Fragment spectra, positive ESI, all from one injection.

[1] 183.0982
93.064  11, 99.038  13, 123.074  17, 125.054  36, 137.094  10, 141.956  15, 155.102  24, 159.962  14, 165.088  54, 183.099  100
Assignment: Ion formula probably C8H16NaO3+. This ion alone may not settle the call. Retention 2.1 min.

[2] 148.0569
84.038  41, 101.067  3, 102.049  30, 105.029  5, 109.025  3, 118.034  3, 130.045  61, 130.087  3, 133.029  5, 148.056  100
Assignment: Ion formula probably C3H11NNaO4+. This ion alone may not settle the call. Retention 0.3 min.

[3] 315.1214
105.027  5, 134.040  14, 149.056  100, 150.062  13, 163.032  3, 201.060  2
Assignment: Ion formula probably C18H19O5+. A better scan would help confirm this. Much of the strong signal is not assigned to this ion. Retention 0.3 min.

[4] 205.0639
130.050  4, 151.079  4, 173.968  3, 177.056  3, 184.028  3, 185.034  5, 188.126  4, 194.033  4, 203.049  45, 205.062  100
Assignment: Tentative formulas, best first: C7H13N2O3S+ 0.10. Retention 0.2 min.

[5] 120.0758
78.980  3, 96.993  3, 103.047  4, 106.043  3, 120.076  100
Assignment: Ion formula probably C3H10N3O2+. A better scan would help confirm this. Retention 0.6 min.

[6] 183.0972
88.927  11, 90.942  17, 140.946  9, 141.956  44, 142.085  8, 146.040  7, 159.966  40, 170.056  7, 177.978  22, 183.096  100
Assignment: Reads as inorganic or metal-containing ion. Retention 1.4 min.

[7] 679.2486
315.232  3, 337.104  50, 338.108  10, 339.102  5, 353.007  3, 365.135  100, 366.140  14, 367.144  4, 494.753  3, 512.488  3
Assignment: Tentative formulas, best first: C29H43O18+ 0.10. Retention 1.1 min.

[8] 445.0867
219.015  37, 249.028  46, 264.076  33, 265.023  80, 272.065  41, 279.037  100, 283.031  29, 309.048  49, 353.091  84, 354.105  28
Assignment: Reads as metal adduct ion. Retention 0.2 min.

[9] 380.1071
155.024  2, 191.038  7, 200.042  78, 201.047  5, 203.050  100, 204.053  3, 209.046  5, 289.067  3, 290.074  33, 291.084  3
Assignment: Tentative formulas, best first: C16H18N3O8+ 0.19; C12H24NNaO9P+ 0.18. Losses from the precursor: C6H12O6 to 200.042. Retention 0.3 min.

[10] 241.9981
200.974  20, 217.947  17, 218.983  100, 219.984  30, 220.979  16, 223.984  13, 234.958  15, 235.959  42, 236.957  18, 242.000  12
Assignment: Reads as inorganic or metal-containing ion. Retention 0.2 min.

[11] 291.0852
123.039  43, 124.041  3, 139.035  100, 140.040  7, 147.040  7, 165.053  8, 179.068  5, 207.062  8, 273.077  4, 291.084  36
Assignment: Ion formula C15H15O6+; adduct and structure open. A better scan would help confirm this. Much of the strong signal is not assigned to this ion. Retention 2.1 min.

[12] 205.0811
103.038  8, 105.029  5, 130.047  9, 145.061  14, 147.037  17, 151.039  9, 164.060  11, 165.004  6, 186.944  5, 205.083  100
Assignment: Ion formula probably C10H14NaO3+. A better scan would help confirm this. Retention 2.0 min.

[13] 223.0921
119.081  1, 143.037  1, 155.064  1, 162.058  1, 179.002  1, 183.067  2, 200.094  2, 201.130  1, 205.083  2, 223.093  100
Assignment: Ion formula probably C10H16NaO4+. A better scan would help confirm this. Retention 2.1 min.

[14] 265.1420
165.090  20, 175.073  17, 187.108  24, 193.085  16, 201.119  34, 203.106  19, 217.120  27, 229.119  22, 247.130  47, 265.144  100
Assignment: Assigned ions: 247.130 C15H19O3+, 217.120 C14H17O2+. Ion formula probably C15H21O4+. Retention 2.2 min.

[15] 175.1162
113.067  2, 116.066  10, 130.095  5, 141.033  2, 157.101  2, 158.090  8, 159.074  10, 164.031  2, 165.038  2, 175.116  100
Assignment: Losses from the precursor: NH3 to 158.090, CH3NO to 130.095. Retention 0.3 min.

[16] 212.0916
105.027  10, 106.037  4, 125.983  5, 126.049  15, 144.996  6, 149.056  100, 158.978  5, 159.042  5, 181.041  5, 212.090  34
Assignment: C10H14NO4+; most likely C10H10O4 as [M+NH4]+. No structure assigned. Much of the strong signal is not assigned to this ion. Retention 0.5 min.

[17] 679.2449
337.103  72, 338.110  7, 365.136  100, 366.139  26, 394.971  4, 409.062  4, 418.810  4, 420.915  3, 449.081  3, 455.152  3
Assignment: Unassigned. Retention 1.9 min.

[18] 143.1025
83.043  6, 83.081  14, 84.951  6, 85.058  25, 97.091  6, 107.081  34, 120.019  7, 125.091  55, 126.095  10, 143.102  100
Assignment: Ion formula probably C6H16NaO2+. This ion alone may not settle the call. Retention 1.4 min.

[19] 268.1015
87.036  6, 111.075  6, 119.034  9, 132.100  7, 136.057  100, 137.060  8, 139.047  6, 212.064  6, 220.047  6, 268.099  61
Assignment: Losses from the precursor: C5H8O4 to 136.057. Retention 0.4 min.

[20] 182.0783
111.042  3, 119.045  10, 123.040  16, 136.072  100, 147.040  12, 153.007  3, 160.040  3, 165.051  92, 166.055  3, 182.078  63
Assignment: Ion formula probably C7H13NNaO3+. A better scan would help confirm this. Retention 0.4 min.

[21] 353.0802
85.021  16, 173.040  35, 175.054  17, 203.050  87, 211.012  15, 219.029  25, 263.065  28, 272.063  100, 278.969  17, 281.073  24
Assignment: Tentative formulas, best first: C15H17N2O6S+ 0.29. Retention 0.2 min.

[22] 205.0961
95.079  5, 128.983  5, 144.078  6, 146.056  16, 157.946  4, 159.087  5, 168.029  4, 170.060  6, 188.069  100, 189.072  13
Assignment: Likely Tryptophan, NC(Cc1c[nH]c2ccccc12)C(=O)O (C11H12N2O2, [M+H]+). A better scan would help confirm this. Retention 1.3 min.
Structure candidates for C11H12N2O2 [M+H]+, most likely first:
- Tryptophan, NC(Cc1c[nH]c2ccccc12)C(=O)O: 0.72
- something else: 0.28

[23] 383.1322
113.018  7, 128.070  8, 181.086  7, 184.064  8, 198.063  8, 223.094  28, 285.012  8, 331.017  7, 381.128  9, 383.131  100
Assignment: Ion formula probably C16H24NaO9+. This ion alone may not settle the call. Retention 2.1 min.

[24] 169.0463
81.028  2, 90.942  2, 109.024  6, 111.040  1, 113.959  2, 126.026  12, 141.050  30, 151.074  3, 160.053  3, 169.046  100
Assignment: Ion formula probably C6H10NaO4+. A better scan would help confirm this. Retention 2.1 min.

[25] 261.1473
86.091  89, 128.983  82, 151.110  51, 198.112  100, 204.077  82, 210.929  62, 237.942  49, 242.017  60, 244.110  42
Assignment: Ion formula probably C11H21N2O5+. A better scan would help confirm this. Retention 1.7 min.

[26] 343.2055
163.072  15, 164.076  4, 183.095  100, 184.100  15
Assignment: Ion formula probably C16H32NaO6+. A better scan would help confirm this. Much of the strong signal is not assigned to this ion. Retention 1.5 min.

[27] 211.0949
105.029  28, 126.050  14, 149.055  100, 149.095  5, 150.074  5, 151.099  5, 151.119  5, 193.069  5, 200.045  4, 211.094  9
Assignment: Ion formula C11H15O4+; adduct and structure open. A better scan would help confirm this. Much of the strong signal is not assigned to this ion. Retention 0.5 min.

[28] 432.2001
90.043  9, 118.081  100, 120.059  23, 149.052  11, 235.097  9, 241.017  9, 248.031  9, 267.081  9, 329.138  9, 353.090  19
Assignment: Ion formula probably C23H30NO7+. A better scan would help confirm this. Much of the strong signal is not assigned to this ion. Retention 0.3 min.

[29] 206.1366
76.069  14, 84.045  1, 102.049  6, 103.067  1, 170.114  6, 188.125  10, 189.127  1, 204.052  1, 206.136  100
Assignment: Fragments: 188.125 C9H18NO3+, 84.045 C4H6NO+. Ion formula C9H20NO4+; adduct and structure open. Retention 0.8 min.

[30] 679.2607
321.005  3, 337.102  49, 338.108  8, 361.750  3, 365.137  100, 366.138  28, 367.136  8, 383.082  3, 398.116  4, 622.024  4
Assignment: Tentative formulas, best first: C33H43O15+ 0.46. Retention 1.9 min.

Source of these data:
Sample origin: Homo sapiens
MS platform: maXis
Material: skin
Clinical group: healthy
Title: DrugMetabolism
